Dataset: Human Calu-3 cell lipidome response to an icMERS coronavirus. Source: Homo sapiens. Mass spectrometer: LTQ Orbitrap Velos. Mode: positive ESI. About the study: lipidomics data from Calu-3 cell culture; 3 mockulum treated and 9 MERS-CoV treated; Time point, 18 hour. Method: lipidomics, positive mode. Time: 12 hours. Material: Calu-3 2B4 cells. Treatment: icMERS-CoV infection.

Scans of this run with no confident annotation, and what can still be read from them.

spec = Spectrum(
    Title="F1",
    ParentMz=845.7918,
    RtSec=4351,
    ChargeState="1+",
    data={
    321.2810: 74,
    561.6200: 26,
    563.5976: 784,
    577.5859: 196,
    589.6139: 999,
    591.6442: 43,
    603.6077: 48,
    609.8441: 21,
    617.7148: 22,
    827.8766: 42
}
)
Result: Best ion formula, uncertain: C55H105O5+. This scan alone may not settle the call.

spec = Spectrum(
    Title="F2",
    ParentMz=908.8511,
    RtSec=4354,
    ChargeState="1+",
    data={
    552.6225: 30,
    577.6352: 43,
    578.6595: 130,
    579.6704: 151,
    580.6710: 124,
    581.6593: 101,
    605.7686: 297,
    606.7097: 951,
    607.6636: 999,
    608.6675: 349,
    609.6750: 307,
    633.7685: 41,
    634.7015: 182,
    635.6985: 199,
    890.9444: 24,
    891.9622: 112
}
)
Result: Ion formula C57H112NO6+; adduct and structure open. What was isolated is the M+2 isotope of that ion.

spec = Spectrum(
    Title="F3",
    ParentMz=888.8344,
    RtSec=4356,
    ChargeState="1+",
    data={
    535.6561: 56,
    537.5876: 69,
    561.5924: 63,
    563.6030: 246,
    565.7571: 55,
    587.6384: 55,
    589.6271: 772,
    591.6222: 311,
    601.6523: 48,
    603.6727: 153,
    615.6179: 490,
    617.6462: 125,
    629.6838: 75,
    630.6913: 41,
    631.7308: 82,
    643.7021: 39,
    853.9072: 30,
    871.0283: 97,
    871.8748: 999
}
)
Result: Best ion formula, uncertain: C57H110NO5+. This scan alone may not settle the call.
